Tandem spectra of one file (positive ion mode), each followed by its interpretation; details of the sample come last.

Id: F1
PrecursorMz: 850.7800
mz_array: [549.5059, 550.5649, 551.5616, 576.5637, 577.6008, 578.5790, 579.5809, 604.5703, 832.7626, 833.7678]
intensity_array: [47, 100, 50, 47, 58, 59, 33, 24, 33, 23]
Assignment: Ion formula probably C53H102NO6+. What was isolated is the M+2 isotope of that ion. Retention 1668 s.

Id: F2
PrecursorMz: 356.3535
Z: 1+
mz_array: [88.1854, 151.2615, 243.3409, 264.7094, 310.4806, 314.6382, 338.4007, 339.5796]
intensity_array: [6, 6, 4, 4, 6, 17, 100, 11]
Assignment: Ion formula C22H46NO2+; adduct and structure open. Some main peaks are unassigned, so the spectrum may be mixed. Retention 1670 s.

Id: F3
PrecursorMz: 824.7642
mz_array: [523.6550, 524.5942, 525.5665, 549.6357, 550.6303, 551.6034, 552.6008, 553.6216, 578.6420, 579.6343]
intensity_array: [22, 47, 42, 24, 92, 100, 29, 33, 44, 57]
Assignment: Ion formula probably C51H100NO6+. What was isolated is the M+2 isotope of that ion. Retention 1671 s.

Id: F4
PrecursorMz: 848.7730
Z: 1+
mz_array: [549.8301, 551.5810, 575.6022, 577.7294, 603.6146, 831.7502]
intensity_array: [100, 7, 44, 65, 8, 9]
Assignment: Ion formula probably C53H102NO6+. Retention 1672 s.

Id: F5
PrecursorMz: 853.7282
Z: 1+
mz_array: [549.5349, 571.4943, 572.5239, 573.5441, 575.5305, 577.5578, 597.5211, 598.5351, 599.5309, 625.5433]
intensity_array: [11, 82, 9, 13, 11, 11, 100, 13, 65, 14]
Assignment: Ion formula C53H98NaO6+; adduct and structure open. This scan alone may not settle the call. Retention 1673 s.

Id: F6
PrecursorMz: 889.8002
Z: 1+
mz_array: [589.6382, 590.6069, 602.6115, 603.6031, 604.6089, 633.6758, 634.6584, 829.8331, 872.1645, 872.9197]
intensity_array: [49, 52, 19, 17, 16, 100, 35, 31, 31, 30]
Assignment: Ion formula probably C55H105N2O6+. Another ion of the same compound would help confirm this. Retention 1674 s.

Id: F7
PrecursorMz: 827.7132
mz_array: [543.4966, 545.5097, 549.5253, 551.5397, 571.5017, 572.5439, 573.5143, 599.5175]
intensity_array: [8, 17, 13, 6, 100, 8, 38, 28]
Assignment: Ion formula probably C51H96NaO6+. This scan alone may not settle the call. Retention 1674 s.

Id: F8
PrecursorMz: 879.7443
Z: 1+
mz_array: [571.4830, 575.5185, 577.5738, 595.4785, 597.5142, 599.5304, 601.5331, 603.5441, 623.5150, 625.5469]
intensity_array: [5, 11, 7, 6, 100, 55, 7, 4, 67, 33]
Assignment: Ion formula probably C55H100NaO6+. This scan alone may not settle the call. Retention 1675 s.

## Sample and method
Organism: Homo sapiens
Instrument: LTQ Orbitrap Velos
Time: 48 h
Material: cells
Strain: HEK293T
Treatment: viral protein NSP12 plasmid
Data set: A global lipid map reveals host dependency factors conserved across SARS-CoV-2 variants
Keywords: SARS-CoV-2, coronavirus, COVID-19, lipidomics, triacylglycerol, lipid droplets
